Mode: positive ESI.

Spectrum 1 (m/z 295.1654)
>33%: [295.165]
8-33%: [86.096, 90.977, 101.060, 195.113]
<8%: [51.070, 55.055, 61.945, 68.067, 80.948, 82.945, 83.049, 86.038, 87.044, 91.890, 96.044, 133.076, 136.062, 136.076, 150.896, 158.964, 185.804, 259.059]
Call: Tentative composition C15H23N2O4+. Retention time: 125 s.
Peaks:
- m/z 55.055 C4H7+
- m/z 83.049 C5H7O+
- m/z 86.096 C5H12N+
- m/z 87.044 C4H7O2+
- m/z 96.044 C5H6NO+
- m/z 101.060 C5H9O2+
- m/z 133.076 C8H9N2+
- m/z 136.076 C8H10NO+
- m/z 195.113 C10H15N2O2+
- m/z 295.165 precursor

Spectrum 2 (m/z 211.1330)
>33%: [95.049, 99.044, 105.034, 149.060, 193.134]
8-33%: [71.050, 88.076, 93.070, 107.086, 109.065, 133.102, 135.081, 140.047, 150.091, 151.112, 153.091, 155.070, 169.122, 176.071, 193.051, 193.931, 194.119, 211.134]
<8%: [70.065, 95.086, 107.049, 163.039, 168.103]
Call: Ion C12H19O3+, likely [M+H]+ of C12H18O3; structure open. Retention time: 125 s.
Peaks:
- m/z 71.050 C4H7O+
- m/z 93.070 C7H9+
- m/z 95.049 C6H7O+
- m/z 95.086 C7H11+
- m/z 99.044 C5H7O2+
- m/z 105.034 C7H5O+
- m/z 107.049 C7H7O+
- m/z 107.086 C8H11+
- m/z 109.065 C7H9O+
- m/z 133.102 C10H13+ loss of C2H6O3
- m/z 135.081 C9H11O+ loss of C3H8O2
- m/z 140.047 C7H8O3+•
- m/z 149.060 C9H9O2+ loss of C3H10O
- m/z 151.112 C10H15O+ loss of C2H4O2
- m/z 153.091 C9H13O2+ loss of C3H6O
- m/z 155.070 C8H11O3+ loss of C4H8
- m/z 169.122 C10H17O2+ loss of C2H2O
- m/z 211.134 precursor

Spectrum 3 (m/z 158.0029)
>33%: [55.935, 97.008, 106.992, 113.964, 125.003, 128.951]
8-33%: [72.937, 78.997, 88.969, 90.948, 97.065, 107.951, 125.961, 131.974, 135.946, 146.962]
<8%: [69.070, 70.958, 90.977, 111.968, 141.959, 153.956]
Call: Likely iron adduct ion: FeC5H10O2+. This scan alone may not settle the call. Retention time: 126 s.

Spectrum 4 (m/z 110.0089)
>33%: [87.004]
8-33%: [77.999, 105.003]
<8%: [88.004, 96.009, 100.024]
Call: Likely magnesium adduct ion: MgC3H4NO2+. Retention time: 126 s.

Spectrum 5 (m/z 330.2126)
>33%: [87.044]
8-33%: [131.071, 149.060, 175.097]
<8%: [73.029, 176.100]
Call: Tentative composition C14H28N5O4+. The call may need more than this one scan. Retention time: 127 s.
Peaks:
- m/z 73.029 C3H5O2+
- m/z 87.044 C4H7O2+
- m/z 131.071 C6H11O3+
- m/z 149.060 C9H9O2+
- m/z 175.097 C8H15O4+

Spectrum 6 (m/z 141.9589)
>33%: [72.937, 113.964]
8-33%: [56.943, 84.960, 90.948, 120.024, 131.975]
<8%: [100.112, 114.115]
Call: Reads as inorganic or metal-containing ion. Retention time: 129 s.

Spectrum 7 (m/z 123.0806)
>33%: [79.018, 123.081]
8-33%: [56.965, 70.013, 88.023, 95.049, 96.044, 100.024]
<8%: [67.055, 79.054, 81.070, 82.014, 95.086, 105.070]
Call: Ion C8H11O+, likely [M+H]+ of C8H10O; structure open. Retention time: 130 s.

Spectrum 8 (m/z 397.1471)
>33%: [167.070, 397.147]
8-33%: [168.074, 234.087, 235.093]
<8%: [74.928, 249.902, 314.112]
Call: [M+Na]+ of C17H26O9; a weak lead is Dihydrosyringin, COc1cc(CCCO)cc(OC)c1OC1OC(CO)C(O)C(O)C1O or something close to it. Retention time: 130 s.
Ranked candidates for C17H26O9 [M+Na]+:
- 0.43 Dihydrosyringin, COc1cc(CCCO)cc(OC)c1OC1OC(CO)C(O)C(O)C1O
- 0.57 other
Peaks:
- m/z 167.070 C9H11O3+
- m/z 235.093 C11H16NaO4+
- m/z 397.147 precursor

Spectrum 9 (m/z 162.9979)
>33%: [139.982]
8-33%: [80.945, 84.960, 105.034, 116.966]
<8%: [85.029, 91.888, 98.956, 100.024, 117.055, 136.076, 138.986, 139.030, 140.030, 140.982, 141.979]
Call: Reads as inorganic or metal-containing ion. Retention time: 131 s.

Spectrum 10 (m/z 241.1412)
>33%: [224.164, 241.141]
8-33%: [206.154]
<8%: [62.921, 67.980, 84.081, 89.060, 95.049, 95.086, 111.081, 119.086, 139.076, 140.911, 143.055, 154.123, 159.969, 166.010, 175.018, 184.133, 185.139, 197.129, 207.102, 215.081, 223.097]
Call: Ion formula C11H22NaO4+; adduct and structure open. This ion alone may not settle the call. Retention time: 132 s.

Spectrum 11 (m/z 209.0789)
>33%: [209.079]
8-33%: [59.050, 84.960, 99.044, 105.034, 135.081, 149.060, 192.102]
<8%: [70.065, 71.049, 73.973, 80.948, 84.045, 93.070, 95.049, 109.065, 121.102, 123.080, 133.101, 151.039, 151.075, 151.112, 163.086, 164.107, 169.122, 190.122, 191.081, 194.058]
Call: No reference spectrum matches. No formula scored well. By mass alone: 123.080 C8H11O+, 109.065 C7H9O+, 99.044 C5H7O2+, 95.049 C6H7O+, 93.070 C7H9+, 84.045 C4H6NO+, 71.049 C4H7O+, 70.065 C4H8N+, 59.050 C3H7O+. Retention time: 133 s.

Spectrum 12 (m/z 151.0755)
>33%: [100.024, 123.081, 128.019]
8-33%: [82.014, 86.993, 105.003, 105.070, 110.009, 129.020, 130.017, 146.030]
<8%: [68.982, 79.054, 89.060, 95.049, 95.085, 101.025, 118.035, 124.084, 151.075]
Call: Ion formula C9H11O2+; adduct and structure open. Much of the strong signal is not assigned to this ion. Retention time: 133 s.

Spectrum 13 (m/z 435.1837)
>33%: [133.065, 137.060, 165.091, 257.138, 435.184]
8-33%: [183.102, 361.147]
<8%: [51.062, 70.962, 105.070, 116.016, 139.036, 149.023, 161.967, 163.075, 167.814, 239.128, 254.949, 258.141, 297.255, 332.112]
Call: Ion C17H32NaO11+, likely [M+Na]+ of C17H32O11; structure open. This ion alone may not settle the call. Retention time: 134 s.
Peaks:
- m/z 105.070 C8H9+
- m/z 133.065 C9H9O+
- m/z 137.060 C8H9O2+
- m/z 139.036 C5H8NaO3+
- m/z 149.023 C8H5O3+
- m/z 163.075 C10H11O2+
- m/z 165.091 C10H13O2+
- m/z 183.102 C10H15O3+
- m/z 239.128 C13H19O4+
- m/z 257.138 C13H21O5+
- m/z 361.147 C14H26NaO9+ loss of C3H6O2
- m/z 435.184 precursor

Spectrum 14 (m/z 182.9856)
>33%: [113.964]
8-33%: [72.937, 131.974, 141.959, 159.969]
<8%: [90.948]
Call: Reads as inorganic or metal-containing ion. Retention time: 136 s.

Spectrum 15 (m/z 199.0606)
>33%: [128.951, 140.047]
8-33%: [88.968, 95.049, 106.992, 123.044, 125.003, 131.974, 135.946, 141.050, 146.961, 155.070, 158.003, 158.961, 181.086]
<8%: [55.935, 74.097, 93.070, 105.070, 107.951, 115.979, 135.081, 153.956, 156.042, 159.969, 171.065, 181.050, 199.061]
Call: [M+H]+ of C9H10O5; a weak lead is Syringic acid, COc1cc(C(=O)O)cc(OC)c1O or something close to it. Retention time: 137 s.
Ranked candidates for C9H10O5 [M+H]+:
- 0.21 Syringic acid, COc1cc(C(=O)O)cc(OC)c1O
- 0.12 3-Hydroxy-4,5-dimethoxybenzoic acid, COc1cc(C(=O)O)cc(O)c1OC
- 0.67 other
Peaks:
- m/z 93.070 C7H9+
- m/z 95.049 C6H7O+
- m/z 123.044 C7H7O2+ loss of C2H4O3
- m/z 140.047 C7H8O3+•
- m/z 155.070 C8H11O3+ loss of CO2
- m/z 171.065 C8H11O4+ loss of CO
- m/z 181.050 C9H9O4+ loss of H2O
- m/z 199.061 precursor

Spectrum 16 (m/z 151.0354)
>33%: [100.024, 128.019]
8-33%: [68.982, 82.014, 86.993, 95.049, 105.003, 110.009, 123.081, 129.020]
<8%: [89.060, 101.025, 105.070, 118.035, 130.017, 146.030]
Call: Likely magnesium adduct ion: MgC5H7N2O2+. Retention time: 138 s.

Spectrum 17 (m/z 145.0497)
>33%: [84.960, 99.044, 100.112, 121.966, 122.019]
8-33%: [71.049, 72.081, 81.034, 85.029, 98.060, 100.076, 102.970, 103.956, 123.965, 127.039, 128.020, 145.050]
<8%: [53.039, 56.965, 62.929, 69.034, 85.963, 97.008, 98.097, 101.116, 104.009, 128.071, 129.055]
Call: Ion formula C6H9O4+; adduct and structure open. Much of the strong signal is not assigned to this ion. Retention time: 139 s.

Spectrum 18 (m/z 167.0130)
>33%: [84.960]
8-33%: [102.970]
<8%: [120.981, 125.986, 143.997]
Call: Reads as inorganic or metal-containing ion. Retention time: 140 s.

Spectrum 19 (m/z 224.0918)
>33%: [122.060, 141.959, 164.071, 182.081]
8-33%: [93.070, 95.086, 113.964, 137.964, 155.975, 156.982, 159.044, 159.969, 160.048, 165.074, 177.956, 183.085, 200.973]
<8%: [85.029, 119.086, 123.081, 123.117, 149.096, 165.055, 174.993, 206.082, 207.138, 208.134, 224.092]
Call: Ion C11H14NO4+, likely [M+H]+ of C11H13NO4; structure open. This scan alone may not settle the call. Retention time: 140 s.
Peaks:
- m/z 85.029 C4H5O2+
- m/z 93.070 C7H9+
- m/z 95.086 C7H11+
- m/z 119.086 C9H11+
- m/z 122.060 C7H8NO+
- m/z 123.081 C8H11O+
- m/z 149.096 C10H13O+ loss of CHNO3
- m/z 159.044 C10H7O2+ loss of CH7NO2
- m/z 164.071 C9H10NO2+ loss of C2H4O2
- m/z 165.055 C9H9O3+ loss of C2H5NO
- m/z 182.081 C9H12NO3+ loss of C2H2O
- m/z 206.082 C11H12NO3+ loss of H2O
- m/z 224.092 precursor
